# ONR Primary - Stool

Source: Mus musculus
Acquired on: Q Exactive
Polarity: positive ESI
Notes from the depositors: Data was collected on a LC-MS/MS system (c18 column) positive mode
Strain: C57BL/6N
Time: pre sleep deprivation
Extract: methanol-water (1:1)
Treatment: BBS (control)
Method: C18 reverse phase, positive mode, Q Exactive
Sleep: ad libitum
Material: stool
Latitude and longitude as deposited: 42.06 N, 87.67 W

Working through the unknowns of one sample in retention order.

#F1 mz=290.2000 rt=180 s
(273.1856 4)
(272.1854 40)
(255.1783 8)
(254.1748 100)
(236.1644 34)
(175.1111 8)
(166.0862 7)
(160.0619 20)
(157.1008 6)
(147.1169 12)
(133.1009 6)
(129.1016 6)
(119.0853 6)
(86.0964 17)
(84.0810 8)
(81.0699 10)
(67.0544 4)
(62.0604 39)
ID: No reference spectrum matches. Formula: undetermined. By mass alone: 86.0964 C5H12N+, 84.0810 C5H10N+, 81.0699 C6H9+, 62.0604 C2H8NO+. Commonly read as 86.0964 (leucine or isoleucine immonium), though other structures fit.

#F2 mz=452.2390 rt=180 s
(287.1605 5) C13H23N2O5+
(259.1650 41) C12H23N2O4+
(213.1603 4) C11H21N2O2+
(146.0811 100) C6H12NO3+
(100.0756 43) C5H10NO+
(86.0965 28) C5H12N+
(84.0807 6) C5H10N+
(70.0655 4) C4H8N+
ID: Likely formula C22H33N3O7 ([M+H]+, ion C22H34N3O7+). Class: Carboxylic acids and derivatives. (p = 0.90)

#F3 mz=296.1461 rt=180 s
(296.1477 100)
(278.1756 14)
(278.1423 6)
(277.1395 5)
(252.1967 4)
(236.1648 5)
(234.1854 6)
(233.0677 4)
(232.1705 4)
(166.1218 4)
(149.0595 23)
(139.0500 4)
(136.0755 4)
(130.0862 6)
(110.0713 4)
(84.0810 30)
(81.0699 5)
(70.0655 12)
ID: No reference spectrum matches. Formula: undetermined. By mass alone: 130.0862 C6H12NO2+, 84.0810 C5H10N+, 81.0699 C6H9+, 70.0655 C4H8N+. Commonly read as 84.0810 (lysine or pipecolate immonium), 70.0655 (proline immonium), though other structures fit.

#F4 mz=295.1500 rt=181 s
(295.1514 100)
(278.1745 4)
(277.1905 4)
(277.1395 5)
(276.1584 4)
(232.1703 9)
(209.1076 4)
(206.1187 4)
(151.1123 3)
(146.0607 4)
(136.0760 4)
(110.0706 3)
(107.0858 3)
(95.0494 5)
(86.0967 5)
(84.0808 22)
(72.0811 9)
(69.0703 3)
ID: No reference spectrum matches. Formula: undetermined. Losses from the precursor: H2O to 277.1395. By mass alone: 151.1123 C10H15O+, 110.0706 C5H8N3+, 107.0858 C8H11+, 95.0494 C6H7O+, 86.0967 C5H12N+, 84.0808 C5H10N+, 72.0811 C4H10N+, 69.0703 C5H9+. Commonly read as 86.0967 (leucine or isoleucine immonium), 84.0808 (lysine or pipecolate immonium), though other structures fit.

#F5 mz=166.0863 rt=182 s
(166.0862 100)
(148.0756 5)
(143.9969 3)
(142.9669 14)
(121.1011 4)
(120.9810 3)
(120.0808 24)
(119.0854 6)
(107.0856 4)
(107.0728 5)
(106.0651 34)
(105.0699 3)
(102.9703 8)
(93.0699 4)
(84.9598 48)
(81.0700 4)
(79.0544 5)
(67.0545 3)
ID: Likely formula C9H11NO2 ([M+H]+, ion C9H12NO2+).

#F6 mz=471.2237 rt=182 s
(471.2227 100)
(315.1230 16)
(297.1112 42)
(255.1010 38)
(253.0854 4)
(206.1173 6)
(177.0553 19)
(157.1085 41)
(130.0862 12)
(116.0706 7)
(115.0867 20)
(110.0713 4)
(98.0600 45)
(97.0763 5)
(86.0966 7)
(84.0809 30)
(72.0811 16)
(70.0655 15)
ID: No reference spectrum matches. Tentative formulas, best first: C24H31N4O6+ 0.18. By mass alone: 157.1085 C6H13N4O+, 130.0862 C6H12NO2+, 116.0706 C5H10NO2+, 115.0867 C5H11N2O+, 110.0713 C5H8N3+, 98.0600 C5H8NO+, 97.0763 C5H9N2+, 86.0966 C5H12N+, 84.0809 C5H10N+, 72.0811 C4H10N+, 70.0655 C4H8N+. Commonly read as 84.0809 (lysine or pipecolate immonium), 70.0655 (proline immonium), though other structures fit.

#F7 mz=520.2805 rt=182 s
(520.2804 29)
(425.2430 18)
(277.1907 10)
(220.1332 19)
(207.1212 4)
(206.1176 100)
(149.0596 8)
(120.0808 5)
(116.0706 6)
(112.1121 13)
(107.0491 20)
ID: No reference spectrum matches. Tentative formulas, best first: C30H38N3O5+ 0.34. By mass alone: 120.0808 C8H10N+, 116.0706 C5H10NO2+, 112.1121 C7H14N+, 107.0491 C7H7O+.

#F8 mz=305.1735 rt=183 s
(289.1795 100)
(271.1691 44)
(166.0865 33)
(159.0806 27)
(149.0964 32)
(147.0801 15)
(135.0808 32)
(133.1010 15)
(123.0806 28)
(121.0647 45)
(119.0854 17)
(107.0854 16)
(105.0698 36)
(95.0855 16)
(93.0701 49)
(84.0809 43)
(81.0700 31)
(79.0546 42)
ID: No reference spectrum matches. Formula: undetermined. By mass alone: 149.0964 C10H13O+, 135.0808 C9H11O+, 133.1010 C10H13+, 123.0806 C8H11O+, 121.0647 C8H9O+, 119.0854 C9H11+, 107.0854 C8H11+, 105.0698 C8H9+, 95.0855 C7H11+, 93.0701 C7H9+, 84.0809 C5H10N+, 81.0700 C6H9+, 79.0546 C6H7+. Commonly read as 84.0809 (lysine or pipecolate immonium), though other structures fit.

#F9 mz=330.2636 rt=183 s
(330.2631 100) C18H36NO4+ (precursor)
(312.2528 25) C18H34NO3+ (loss of H2O)
(295.2439 4)
(294.2420 20) C18H32NO2+ (loss of 2 H2O)
(268.2272 2) C16H30NO2+ (loss of C2H6O2)
(149.1327 2) C11H17+
(149.0596 7) C9H9O2+
(133.1011 2) C10H13+
(130.1225 6) C7H16NO+
(107.0853 4) C8H11+
(105.0703 2) C8H9+
(97.1013 2) C7H13+
(95.0854 4) C7H11+
(93.0699 5) C7H9+
(86.0965 4) C5H12N+
(84.0810 7) C5H10N+
(81.0701 5) C6H9+
(70.0653 2) C4H8N+
ID: Likely formula C18H35NO4 ([M+H]+, ion C18H36NO4+). (p = 0.79).
Candidates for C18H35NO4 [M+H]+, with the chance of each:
  CC1NC(CCCCCCCCCC(O)CC(=O)O)CCC1O: 6%
  CC(O)C1CCC(CCCCCCCCCC(O)CC(=O)O)N1: 4%
  other: 90%

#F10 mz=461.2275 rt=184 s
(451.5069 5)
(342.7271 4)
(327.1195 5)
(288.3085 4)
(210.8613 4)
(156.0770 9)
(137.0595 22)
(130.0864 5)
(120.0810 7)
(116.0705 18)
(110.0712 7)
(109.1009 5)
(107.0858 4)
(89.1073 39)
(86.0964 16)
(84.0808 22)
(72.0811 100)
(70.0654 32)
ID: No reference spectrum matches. Tentative formulas, best first: C24H33N2O7+ 0.43. By mass alone: 120.0810 C8H10N+, 116.0705 C5H10NO2+, 110.0712 C5H8N3+, 89.1073 C4H13N2+, 86.0964 C5H12N+, 84.0808 C5H10N+, 72.0811 C4H10N+, 70.0654 C4H8N+. Commonly read as 86.0964 (leucine or isoleucine immonium), 84.0808 (lysine or pipecolate immonium), 70.0654 (proline immonium), though other structures fit.

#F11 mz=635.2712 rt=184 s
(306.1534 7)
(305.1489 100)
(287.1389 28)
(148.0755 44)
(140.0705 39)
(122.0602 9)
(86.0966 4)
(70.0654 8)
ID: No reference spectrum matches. Formula: undetermined. By mass alone: 140.0705 C7H10NO2+, 122.0602 C7H8NO+, 70.0654 C4H8N+.

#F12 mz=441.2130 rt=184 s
(441.2129 100) C23H29N4O5+ (precursor)
(285.1117 18) C17H17O4+
(267.1011 24) C17H15O3+
(225.0913 41) C15H13O2+
(176.1070 5) C11H14NO+
(157.1085 20) C6H13N4O+
(140.0816 6) C6H10N3O+
(130.1226 6) C7H16NO+
(116.0707 5) C5H10NO2+
(115.0865 14) C5H11N2O+
(114.1027 11) C5H12N3+
(98.0600 61) C5H8NO+
(97.0759 25) C5H9N2+
(86.0963 5) C5H12N+
(84.0808 7) C5H10N+
(72.0810 11) C4H10N+
(70.0654 7) C4H8N+
(55.0547 5) C4H7+
ID: Likely formula C23H28N4O5 ([M+H]+, ion C23H29N4O5+). (p = 0.77).
Candidates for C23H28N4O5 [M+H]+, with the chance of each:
  N=C(N)NCCCCNC(=O)C1c2cc(CCC(=O)O)ccc2OC1c1ccc(O)cc1 (in silico): 13%
  N=C(N)NCCCCNC(=O)C1C(c2ccc(O)cc2)C(C(=O)O)C1c1ccc(O)cc1 (in silico): 3%
  other: 84%

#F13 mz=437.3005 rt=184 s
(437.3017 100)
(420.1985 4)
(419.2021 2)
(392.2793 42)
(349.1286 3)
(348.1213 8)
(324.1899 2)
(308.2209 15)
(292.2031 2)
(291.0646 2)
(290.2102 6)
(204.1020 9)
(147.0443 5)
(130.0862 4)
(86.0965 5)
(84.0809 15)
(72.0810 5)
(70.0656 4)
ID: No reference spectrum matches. Tentative formulas, best first: C24H41N2O5+ 0.68. Assuming C24H41N2O5+: fragment formulas: 392.2793 C23H38NO4+, 308.2209 C18H30NO3+, 290.2102 C18H28NO2+, 204.1020 C12H14NO2+, 147.0443 C9H7O2+, 130.0862 C6H12NO2+, 86.0965 C5H12N+, 84.0809 C5H10N+, 72.0810 C4H10N+, 70.0656 C4H8N+. Losses from the precursor: CH3NO to 392.2793.

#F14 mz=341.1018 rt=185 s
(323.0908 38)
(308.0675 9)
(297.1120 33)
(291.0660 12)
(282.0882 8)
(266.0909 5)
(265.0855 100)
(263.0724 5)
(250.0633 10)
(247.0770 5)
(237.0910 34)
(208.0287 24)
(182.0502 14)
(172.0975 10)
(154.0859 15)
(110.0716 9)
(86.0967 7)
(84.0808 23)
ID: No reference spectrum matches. Formula: undetermined. Losses from the precursor: H2O to 323.0908, CO2 to 297.1120. By mass alone: 172.0975 C8H14NO3+, 86.0967 C5H12N+, 84.0808 C5H10N+. Commonly read as 84.0808 (lysine or pipecolate immonium), though other structures fit.

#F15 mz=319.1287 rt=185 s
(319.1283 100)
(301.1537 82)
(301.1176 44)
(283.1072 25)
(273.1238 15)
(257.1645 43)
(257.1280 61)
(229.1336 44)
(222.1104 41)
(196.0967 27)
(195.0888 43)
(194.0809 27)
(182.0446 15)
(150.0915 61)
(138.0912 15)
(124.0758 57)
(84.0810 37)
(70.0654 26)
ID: Likely calcium adduct ion: CaC13H24N2O3Na+. (p = 0.51)

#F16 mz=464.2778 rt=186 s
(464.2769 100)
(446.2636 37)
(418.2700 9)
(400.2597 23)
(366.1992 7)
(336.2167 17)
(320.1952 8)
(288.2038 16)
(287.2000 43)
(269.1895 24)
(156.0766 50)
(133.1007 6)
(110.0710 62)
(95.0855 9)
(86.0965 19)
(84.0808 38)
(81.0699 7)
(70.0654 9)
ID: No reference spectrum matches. Formula: undetermined. By mass alone: 156.0766 C6H10N3O2+, 133.1007 C10H13+, 110.0710 C5H8N3+, 95.0855 C7H11+, 86.0965 C5H12N+, 84.0808 C5H10N+, 81.0699 C6H9+, 70.0654 C4H8N+. Commonly read as 110.0710 (histidine immonium), 86.0965 (leucine or isoleucine immonium), 84.0808 (lysine or pipecolate immonium), though other structures fit.

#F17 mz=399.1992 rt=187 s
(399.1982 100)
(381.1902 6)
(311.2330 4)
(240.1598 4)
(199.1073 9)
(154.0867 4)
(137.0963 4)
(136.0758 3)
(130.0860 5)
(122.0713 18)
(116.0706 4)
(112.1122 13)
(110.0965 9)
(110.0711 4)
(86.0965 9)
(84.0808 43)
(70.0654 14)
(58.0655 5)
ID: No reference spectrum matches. Tentative formulas, best first: C16H27N6O6+ 0.09. By mass alone: 154.0867 C8H12NO2+, 137.0963 C9H13O+, 136.0758 C8H10NO+, 130.0860 C6H12NO2+, 122.0713 C6H8N3+, 116.0706 C5H10NO2+, 112.1122 C7H14N+, 110.0965 C7H12N+, 110.0711 C5H8N3+, 86.0965 C5H12N+, 84.0808 C5H10N+, 70.0654 C4H8N+, 58.0655 C3H8N+. Commonly read as 86.0965 (leucine or isoleucine immonium), 84.0808 (lysine or pipecolate immonium), 70.0654 (proline immonium), though other structures fit.

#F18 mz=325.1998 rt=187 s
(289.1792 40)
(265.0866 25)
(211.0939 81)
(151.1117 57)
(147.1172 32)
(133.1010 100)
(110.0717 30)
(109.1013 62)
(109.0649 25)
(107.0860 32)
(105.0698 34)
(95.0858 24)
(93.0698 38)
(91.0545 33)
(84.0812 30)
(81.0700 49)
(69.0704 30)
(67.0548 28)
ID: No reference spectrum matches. Formula: undetermined. Losses from the precursor: 2 H2O to 289.1792. By mass alone: 151.1117 C10H15O+, 147.1172 C11H15+, 133.1010 C10H13+, 109.1013 C8H13+, 109.0649 C7H9O+, 107.0860 C8H11+, 105.0698 C8H9+, 95.0858 C7H11+, 93.0698 C7H9+, 91.0545 C7H7+, 84.0812 C5H10N+, 81.0700 C6H9+, 69.0704 C5H9+, 67.0548 C5H7+. Commonly read as 91.0545 (benzyl or tropylium), 84.0812 (lysine or pipecolate immonium), though other structures fit.

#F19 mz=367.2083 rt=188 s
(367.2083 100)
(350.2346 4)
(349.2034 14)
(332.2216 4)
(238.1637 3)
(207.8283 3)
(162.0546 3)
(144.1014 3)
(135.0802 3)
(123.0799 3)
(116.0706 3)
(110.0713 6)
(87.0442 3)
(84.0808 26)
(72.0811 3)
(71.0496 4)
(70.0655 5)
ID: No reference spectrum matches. Formula: undetermined. By mass alone: 135.0802 C9H11O+, 116.0706 C5H10NO2+, 110.0713 C5H8N3+, 87.0442 C4H7O2+, 84.0808 C5H10N+, 72.0811 C4H10N+, 71.0496 C4H7O+, 70.0655 C4H8N+. Commonly read as 110.0713 (histidine immonium), 84.0808 (lysine or pipecolate immonium), 70.0655 (proline immonium), though other structures fit.

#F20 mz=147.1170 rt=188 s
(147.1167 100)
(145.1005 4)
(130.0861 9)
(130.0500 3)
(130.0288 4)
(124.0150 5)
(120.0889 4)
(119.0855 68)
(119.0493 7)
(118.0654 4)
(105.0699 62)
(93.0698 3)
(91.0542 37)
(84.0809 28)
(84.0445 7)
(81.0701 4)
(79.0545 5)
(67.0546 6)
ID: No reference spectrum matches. Formula: undetermined. Losses from the precursor: C2H4 to 119.0855, C3H6 to 105.0699, C4H8 to 91.0542. By mass alone: 145.1005 C11H13+, 119.0855 C9H11+, 105.0699 C8H9+, 93.0698 C7H9+, 91.0542 C7H7+, 81.0701 C6H9+, 79.0545 C6H7+, 67.0546 C5H7+. Commonly read as 91.0542 (benzyl or tropylium), though other structures fit.

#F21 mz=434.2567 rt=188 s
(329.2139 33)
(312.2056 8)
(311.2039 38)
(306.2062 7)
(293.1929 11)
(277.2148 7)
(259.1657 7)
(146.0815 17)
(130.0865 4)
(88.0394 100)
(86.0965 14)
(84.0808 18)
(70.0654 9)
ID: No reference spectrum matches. Formula: undetermined. By mass alone: 146.0815 C6H12NO3+, 88.0394 C3H6NO2+, 86.0965 C5H12N+, 84.0808 C5H10N+, 70.0654 C4H8N+. Commonly read as 84.0808 (lysine or pipecolate immonium), though other structures fit.

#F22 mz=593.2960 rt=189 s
(453.2216 12)
(452.2178 100) C25H30N3O5+
(313.1534 16) C18H21N2O3+
(312.1447 24) C15H22NO6+
(311.1383 92) C18H19N2O3+
(307.1650 10) C16H23N2O4+
(287.1386 25) C16H19N2O3+
(261.1234 6) C14H17N2O3+
(166.0863 40) C9H12NO2+
(164.0706 42) C9H10NO2+
(148.0757 24) C9H10NO+
(140.0706 24) C7H10NO2+
(136.0760 4) C8H10NO+
(122.0602 5) C7H8NO+
ID: Likely formula C32H40N4O7 ([M+H]+, ion C32H41N4O7+). Class: Tetrapyrroles and derivatives. (p = 0.88)

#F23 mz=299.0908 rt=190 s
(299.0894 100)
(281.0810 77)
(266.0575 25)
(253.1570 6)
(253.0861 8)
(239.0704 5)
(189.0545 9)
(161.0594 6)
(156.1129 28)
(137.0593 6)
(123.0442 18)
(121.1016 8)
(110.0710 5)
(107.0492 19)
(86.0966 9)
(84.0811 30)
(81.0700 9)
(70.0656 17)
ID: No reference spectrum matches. Formula: undetermined. Losses from the precursor: H2O to 281.0810, CH2O2 to 253.0861. By mass alone: 156.1129 C7H14N3O+, 123.0442 C7H7O2+, 121.1016 C9H13+, 110.0710 C5H8N3+, 107.0492 C7H7O+, 86.0966 C5H12N+, 84.0811 C5H10N+, 81.0700 C6H9+, 70.0656 C4H8N+. Commonly read as 84.0811 (lysine or pipecolate immonium), 70.0656 (proline immonium), though other structures fit.

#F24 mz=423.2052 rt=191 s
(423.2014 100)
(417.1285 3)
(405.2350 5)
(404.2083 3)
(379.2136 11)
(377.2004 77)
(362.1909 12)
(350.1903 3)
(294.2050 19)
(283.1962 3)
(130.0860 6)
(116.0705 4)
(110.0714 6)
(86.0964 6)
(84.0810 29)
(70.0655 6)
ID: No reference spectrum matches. Tentative formulas, best first: C20H31N4O4S+ 0.19. Losses from the precursor: CH2O2 to 377.2004. By mass alone: 130.0860 C6H12NO2+, 116.0705 C5H10NO2+, 110.0714 C5H8N3+, 86.0964 C5H12N+, 84.0810 C5H10N+, 70.0655 C4H8N+. Commonly read as 84.0810 (lysine or pipecolate immonium), though other structures fit.

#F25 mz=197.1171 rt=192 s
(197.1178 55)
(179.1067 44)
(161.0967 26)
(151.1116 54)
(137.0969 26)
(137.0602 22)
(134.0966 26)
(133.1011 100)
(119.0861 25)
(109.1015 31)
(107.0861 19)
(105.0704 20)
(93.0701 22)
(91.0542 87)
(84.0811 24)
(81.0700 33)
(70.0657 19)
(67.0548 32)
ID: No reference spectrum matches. Formula: undetermined. Losses from the precursor: H2O to 179.1067, CH2O2 to 151.1116, C2H4O2 to 137.0969, CH2O2 + H2O to 133.1011. By mass alone: 151.1116 C10H15O+, 137.0602 C8H9O2+, 134.0966 C9H12N+, 133.1011 C10H13+, 119.0861 C9H11+, 109.1015 C8H13+, 107.0861 C8H11+, 105.0704 C8H9+, 93.0701 C7H9+, 91.0542 C7H7+, 81.0700 C6H9+, 67.0548 C5H7+. Commonly read as 91.0542 (benzyl or tropylium), though other structures fit.
